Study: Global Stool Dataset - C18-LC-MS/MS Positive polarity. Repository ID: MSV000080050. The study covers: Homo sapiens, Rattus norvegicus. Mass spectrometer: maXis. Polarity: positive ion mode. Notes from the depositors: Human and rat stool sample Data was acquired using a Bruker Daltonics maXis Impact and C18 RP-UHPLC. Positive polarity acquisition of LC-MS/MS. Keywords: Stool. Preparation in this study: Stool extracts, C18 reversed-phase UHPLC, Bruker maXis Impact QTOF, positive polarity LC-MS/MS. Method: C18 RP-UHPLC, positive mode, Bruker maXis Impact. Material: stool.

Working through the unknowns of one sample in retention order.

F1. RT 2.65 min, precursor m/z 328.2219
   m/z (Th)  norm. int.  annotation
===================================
   116.0696        98.4 C5H10NO2+
   120.0807       100.0   C8H10N+
   121.0799        18.9
   123.0432        17.0   C7H7O2+
   125.0658        17.0
   130.0645        21.8    C9H8N+
   134.0823        20.7 C8H10N2+•
   136.0745        24.7  C8H10NO+
   156.0744        16.4
   167.0770        16.5
   176.1193        16.1 C12H16O+•
   180.1137        18.5 C9H14N3O+
   183.1491        43.8 C10H19N2O+
   185.1641        97.0 C10H21N2O+
   186.1689        17.5
   215.1408        19.6
   229.1532        23.1 C11H21N2O3+ (loss of C5H9NO)
   283.0925        16.7
Call: Tentatively Ile-Val-Pro, CCC(C)C(N)C(=O)NC(C(=O)N1CCCC1C(=O)O)C(C)C or a related isomer (C16H29N3O4, [M+H]+). This scan alone may not settle the call. Estimated probability 0.51.
Candidates for C16H29N3O4 [M+H]+, with the chance of each: 9% Val-Leu-Pro, CC(C)CC(NC(=O)C(N)C(C)C)C(=O)N1CCCC1C(=O)O | 8% Val-Ile-Pro, CCC(C)C(NC(=O)C(N)C(C)C)C(=O)N1CCCC1C(=O)O | 4% Ile-Val-Pro, CCC(C)C(N)C(=O)NC(C(=O)N1CCCC1C(=O)O)C(C)C | 79% other

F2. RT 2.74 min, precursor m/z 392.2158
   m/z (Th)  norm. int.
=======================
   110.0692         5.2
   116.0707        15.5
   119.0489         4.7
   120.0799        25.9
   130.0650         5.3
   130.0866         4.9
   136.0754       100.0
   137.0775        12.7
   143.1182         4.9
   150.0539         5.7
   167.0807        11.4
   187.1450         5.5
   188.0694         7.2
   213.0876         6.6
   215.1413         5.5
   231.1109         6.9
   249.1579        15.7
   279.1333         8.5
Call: Fragments with one fitting formula: 130.0650 C9H8N+, 116.0707 C5H10NO2+.

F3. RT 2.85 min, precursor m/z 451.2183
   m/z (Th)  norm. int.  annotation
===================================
   110.0706        12.4   C5H8N3+
   120.0797        24.6   C8H10N+
   129.1024         9.8 C6H13N2O+
   136.0745        17.5  C8H10NO+
   143.1185         9.5 C7H15N2O+
   144.0807         8.0  C10H10N+
   160.0760         7.8 C10H10NO+
   162.0940        12.5
   189.0932         7.3
   207.1118        57.0 C11H15N2O2+
   208.1151         8.7
   217.1177       100.0 C9H17N2O4+
   218.1190        15.1
   231.1103         8.1
   235.1065         7.6 C12H15N2O3+
   245.1770         8.0
   279.1317        12.2 C14H19N2O4+
   293.1475         8.3 C15H21N2O4+
Call: Ion formula probably C21H31N4O7+. Estimated probability 0.56.

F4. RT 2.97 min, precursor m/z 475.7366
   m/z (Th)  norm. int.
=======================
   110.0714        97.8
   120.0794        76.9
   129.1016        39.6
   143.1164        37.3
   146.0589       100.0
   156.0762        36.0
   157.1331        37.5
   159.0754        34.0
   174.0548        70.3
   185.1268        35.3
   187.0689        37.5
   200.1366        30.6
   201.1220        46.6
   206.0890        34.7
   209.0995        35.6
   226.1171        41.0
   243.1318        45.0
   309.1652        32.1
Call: Not annotated.

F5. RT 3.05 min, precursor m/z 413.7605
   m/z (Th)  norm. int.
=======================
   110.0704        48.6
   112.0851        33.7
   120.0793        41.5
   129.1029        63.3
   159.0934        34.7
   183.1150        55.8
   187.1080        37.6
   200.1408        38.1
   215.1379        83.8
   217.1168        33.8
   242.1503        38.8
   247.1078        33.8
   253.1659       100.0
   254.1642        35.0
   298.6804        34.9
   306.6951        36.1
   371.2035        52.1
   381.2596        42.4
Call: Fragments with one fitting formula: 129.1029 C6H13N2O+.

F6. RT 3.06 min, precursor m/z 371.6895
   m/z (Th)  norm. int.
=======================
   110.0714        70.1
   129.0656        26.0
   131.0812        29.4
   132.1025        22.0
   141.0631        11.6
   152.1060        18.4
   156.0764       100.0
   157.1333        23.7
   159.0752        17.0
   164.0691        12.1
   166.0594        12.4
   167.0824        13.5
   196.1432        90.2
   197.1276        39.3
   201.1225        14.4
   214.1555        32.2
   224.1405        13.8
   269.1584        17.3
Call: Fragments with one fitting formula: 132.1025 C6H14NO2+.

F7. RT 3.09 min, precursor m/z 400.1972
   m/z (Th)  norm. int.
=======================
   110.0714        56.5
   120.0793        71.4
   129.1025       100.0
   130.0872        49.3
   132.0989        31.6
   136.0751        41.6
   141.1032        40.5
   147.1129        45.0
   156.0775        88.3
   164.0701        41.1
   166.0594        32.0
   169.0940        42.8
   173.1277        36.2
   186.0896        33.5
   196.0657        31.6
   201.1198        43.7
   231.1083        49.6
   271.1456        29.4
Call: Fragments with one fitting formula: 141.1032 C7H13N2O+, 130.0872 C6H12NO2+, 129.1025 C6H13N2O+.

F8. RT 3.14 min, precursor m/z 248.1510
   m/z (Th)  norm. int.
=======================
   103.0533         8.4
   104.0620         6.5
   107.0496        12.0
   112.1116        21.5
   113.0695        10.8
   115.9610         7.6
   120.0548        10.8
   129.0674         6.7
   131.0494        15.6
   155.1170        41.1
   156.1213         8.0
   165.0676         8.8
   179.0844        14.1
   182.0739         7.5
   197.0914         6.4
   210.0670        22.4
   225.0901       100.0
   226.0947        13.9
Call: Fragments with one fitting formula: 112.1116 C7H14N+.

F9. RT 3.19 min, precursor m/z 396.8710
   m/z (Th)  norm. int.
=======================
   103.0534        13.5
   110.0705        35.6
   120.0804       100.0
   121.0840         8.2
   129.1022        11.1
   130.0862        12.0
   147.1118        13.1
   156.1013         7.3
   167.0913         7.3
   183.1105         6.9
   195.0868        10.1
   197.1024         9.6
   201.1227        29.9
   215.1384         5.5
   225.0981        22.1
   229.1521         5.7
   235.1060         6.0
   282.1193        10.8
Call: Fragments with one fitting formula: 147.1118 C6H15N2O2+, 120.0804 C8H10N+. Often a marker: 120.0804 (phenylalanine immonium); isomers are possible.

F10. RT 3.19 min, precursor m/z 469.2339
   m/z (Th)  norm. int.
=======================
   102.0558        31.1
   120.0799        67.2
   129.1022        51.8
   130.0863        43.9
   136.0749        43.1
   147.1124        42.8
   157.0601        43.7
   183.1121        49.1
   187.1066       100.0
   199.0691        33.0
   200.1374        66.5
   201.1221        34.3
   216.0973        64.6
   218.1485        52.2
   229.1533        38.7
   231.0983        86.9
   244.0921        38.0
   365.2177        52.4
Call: Fragments with one fitting formula: 157.0601 C6H9N2O3+, 102.0558 C4H8NO2+.

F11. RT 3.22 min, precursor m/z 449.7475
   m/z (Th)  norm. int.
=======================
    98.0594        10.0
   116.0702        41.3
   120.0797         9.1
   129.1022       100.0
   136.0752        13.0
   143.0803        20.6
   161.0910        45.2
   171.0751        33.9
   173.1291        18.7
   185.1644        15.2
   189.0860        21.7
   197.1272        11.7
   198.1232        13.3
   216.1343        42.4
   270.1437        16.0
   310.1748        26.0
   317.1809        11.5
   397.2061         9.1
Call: Fragments with one fitting formula: 161.0910 C6H13N2O3+, 116.0702 C5H10NO2+.

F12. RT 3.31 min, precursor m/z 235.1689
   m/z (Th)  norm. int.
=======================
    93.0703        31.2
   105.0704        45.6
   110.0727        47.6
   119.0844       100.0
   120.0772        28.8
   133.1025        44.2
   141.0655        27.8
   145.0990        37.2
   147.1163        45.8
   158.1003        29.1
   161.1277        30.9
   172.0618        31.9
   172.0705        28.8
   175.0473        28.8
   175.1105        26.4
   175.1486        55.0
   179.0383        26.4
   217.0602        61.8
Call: Ion formula C15H23O2+; adduct and structure open. Some main peaks are unassigned, so the spectrum may be mixed.

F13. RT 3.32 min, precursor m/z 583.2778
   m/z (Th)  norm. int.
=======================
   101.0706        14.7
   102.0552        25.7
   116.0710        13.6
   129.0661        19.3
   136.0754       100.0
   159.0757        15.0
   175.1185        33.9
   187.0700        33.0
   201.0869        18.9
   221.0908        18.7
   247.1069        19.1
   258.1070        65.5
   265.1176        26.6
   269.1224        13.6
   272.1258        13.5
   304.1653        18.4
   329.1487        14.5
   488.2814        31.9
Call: Fragments with one fitting formula: 159.0757 C6H11N2O3+, 116.0710 C5H10NO2+, 102.0552 C4H8NO2+, 101.0706 C4H9N2O+.

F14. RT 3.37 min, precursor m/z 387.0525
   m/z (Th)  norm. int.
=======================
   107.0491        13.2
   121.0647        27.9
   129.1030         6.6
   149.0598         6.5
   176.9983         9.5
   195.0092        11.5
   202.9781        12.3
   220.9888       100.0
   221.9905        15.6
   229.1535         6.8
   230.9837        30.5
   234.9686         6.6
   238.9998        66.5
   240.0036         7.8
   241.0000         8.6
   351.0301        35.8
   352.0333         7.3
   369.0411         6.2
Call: Losses from the precursor: 2 H2O to 351.0301. Fragments with one fitting formula: 129.1030 C6H13N2O+.

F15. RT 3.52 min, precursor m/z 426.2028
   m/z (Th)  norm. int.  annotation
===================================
   110.0705         4.1   C5H8N3+
   116.0707        23.4 C5H10NO2+
   119.0502         3.5
   120.0805        40.5   C8H10N+
   121.0841         4.4
   129.1029         3.2
   136.0754       100.0  C8H10NO+
   137.0798         8.8
   185.0891         3.3
   229.1536         3.3
   238.1226         3.4
   263.1378         5.0 C14H19N2O3+
   283.1447        21.2 C17H19N2O2+
   284.1516         4.1
Call: [M+H]+ of C23H27N3O5; probably Phe-Tyr-Pro, NC(Cc1ccccc1)C(=O)NC(Cc1ccc(O)cc1)C(=O)N1CCCC1C(=O)O or a near isomer. Class: Carboxylic acids and derivatives. Estimated probability 0.72.
Candidates for C23H27N3O5 [M+H]+, with the chance of each: 72% Phe-Tyr-Pro, NC(Cc1ccccc1)C(=O)NC(Cc1ccc(O)cc1)C(=O)N1CCCC1C(=O)O | 3% Tyr-Phe-Pro, NC(Cc1ccc(O)cc1)C(=O)NC(Cc1ccccc1)C(=O)N1CCCC1C(=O)O | 25% other
